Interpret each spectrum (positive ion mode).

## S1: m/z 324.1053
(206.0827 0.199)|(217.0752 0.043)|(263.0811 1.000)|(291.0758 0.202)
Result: Likely formula C18H14N2O4 ([M+H]+, ion C18H15N2O4+). What was isolated is the M+1 isotope of that ion. RT 8.3 min.

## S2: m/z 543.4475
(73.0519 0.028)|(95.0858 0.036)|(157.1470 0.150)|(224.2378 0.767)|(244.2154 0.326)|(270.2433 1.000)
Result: Tentative formulas, best first: C34H59N2O3+ 0.10. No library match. RT 9.9 min.

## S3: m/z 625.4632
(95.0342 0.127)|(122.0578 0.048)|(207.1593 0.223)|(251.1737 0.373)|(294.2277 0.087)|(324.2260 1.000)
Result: Ion formula probably C30H62N6NaO6+. RT 13.1 min.
Peak formulas, by exact mass: 122.0578 C5H9NNaO+

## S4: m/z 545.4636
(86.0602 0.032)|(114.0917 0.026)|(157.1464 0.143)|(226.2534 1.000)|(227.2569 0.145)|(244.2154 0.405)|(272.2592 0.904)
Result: Tentative formulas, best first: C34H61N2O3+ 0.15. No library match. RT 10.7 min.

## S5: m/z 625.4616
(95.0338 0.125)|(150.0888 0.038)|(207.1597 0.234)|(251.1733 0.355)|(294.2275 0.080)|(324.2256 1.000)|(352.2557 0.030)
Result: Ion formula probably C30H62N6NaO6+. RT 13.7 min.

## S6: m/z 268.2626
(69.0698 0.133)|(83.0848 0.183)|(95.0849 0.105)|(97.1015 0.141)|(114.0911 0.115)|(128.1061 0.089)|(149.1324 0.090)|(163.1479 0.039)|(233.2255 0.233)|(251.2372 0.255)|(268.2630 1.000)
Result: Ion formula C17H34NO+; adduct and structure open. This scan alone may not settle the call. RT 14.2 min.
Peak formulas, by exact mass: 268.2630 C17H34NO+ precursor; 251.2372 C17H31O+ loss of NH3; 233.2255 C17H29+ loss of H2O + NH3; 128.1061 C7H14NO+; 114.0911 C6H12NO+; 97.1015 C7H13+; 95.0849 C7H11+; 83.0848 C6H11+; 69.0698 C5H9+

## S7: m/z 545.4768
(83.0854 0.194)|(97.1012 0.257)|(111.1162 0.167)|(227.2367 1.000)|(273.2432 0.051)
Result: Tentative formulas, best first: C32H65O6+ 0.71. Top candidate: [M+H]+ of C32H64O6. If C32H65O6+: main product ions: 273.2432 C16H33O3+, 227.2367 C15H31O+, 111.1162 C8H15+, 97.1012 C7H13+, 83.0854 C6H11+. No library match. RT 14.0 min.

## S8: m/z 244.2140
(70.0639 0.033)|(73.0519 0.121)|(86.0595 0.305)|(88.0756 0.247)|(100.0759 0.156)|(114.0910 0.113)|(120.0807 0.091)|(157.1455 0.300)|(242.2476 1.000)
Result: Formula: undetermined. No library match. RT 13.6 min.

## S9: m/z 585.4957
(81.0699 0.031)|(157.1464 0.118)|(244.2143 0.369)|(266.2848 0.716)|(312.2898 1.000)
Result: Tentative formulas, best first: C37H65N2O3+ 0.11. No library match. RT 12.1 min.

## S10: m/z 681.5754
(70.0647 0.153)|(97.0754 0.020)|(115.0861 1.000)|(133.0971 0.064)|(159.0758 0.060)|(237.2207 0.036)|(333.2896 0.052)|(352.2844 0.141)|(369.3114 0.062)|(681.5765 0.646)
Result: [M+H]+ of C40H76N2O6; a weak lead is CCCCCCCCCCCCCC(CC(=O)NC(CCCN)C(=O)O)OC(=O)CC(O)CCCCCCCC1CC1CCCCCC or something close to it. RT 15.6 min.
Structure candidates for C40H76N2O6 [M+H]+, most likely first: 0.30 CCCCCCCCCCCCCC(CC(=O)NC(CCCN)C(=O)O)OC(=O)C(O)CCCCCCCCC1CC1CCCCCC; 0.30 CCCCCCCCCCCCCC(CC(=O)NC(CCCN)C(=O)O)OC(=O)CC(O)CCCCCCCC1CC1CCCCCC; 0.40 none of these
Peak formulas, by exact mass: 681.5765 C40H77N2O6+ precursor; 352.2844 C21H38NO3+; 333.2896 C21H37N2O+; 159.0758 C6H11N2O3+; 133.0971 C5H13N2O2+; 115.0861 C5H11N2O+; 70.0647 C4H8N+

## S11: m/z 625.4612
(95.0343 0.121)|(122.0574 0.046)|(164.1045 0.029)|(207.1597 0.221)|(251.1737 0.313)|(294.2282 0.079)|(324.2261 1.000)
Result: Ion formula probably C30H62N6NaO6+. RT 12.3 min.

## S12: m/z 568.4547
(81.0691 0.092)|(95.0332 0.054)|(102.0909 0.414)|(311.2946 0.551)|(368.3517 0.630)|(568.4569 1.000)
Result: Likely formula C33H61NO6 ([M+H]+, ion C33H62NO6+). Class: Fatty Acyls. This scan alone may not settle the call. RT 15.4 min.
Structure candidates for C33H61NO6 [M+H]+, most likely first: 0.20 CCCCCCCCCCCCCCCCCC(=O)OCCN1C(C)(C)CC(OC(=O)CCC(=O)O)CC1(C)C (in silico); 0.80 none of these
Peak formulas, by exact mass: 568.4569 C33H62NO6+ precursor; 368.3517 C23H46NO2+; 311.2946 C20H39O2+; 102.0909 C5H12NO+; 95.0332 C2H7O4+; 81.0691 C6H9+

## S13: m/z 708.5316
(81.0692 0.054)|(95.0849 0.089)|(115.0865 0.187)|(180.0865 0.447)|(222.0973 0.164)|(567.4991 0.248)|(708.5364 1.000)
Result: [M+H]+ of C41H73NO8; a weak lead is Bacteriohopanetetrol carbapseudopentose ether, CC(CCC(O)C(O)C(O)COC1C(N)C(O)C(O)C1(O)CO)C1CCC2(C)C1CCC1(C)C2CCC2C3(C)CCCC(C)(C)C3CCC21C or something close to it. Class: Prenol lipids. RT 18.0 min.
Structure candidates for C41H73NO8 [M+H]+, most likely first: 0.46 Bacteriohopanetetrol carbapseudopentose ether, CC(CCC(O)C(O)C(O)COC1C(N)C(O)C(O)C1(O)CO)C1CCC2(C)C1CCC1(C)C2CCC2C3(C)CCCC(C)(C)C3CCC21C; 0.54 none of these
Peak formulas, by exact mass: 708.5364 C41H74NO8+ precursor; 567.4991 C35H67O5+; 222.0973 C8H16NO6+; 180.0865 C6H14NO5+; 95.0849 C7H11+; 81.0692 C6H9+

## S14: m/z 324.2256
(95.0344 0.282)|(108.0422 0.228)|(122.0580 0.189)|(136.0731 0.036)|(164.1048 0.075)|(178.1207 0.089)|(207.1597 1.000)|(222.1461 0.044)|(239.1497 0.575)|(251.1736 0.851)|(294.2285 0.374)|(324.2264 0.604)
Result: Likely formula C15H31N3O3 ([M+Na]+, ion C15H31N3NaO3+). This ion alone may not settle the call. RT 11.2 min.
Peak formulas, by exact mass: 324.2264 C15H31N3NaO3+ precursor; 108.0422 C4H7NNaO+

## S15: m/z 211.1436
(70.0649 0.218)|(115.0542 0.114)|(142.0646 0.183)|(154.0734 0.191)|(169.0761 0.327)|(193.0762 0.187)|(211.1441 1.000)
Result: Ion formula C11H19N2O2+; adduct and structure open. RT 7.5 min.

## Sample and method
Organism or sample type: Burkholderia cenocepacia
Acquired on: impact II
Time: 48 h
Dose: 30 uM
Strain: K56-2
Extract: ethyl acetate liquid-liquid
Medium: LB
Project: Burkholderia trimethoprim SCFM2vsLB
MassIVE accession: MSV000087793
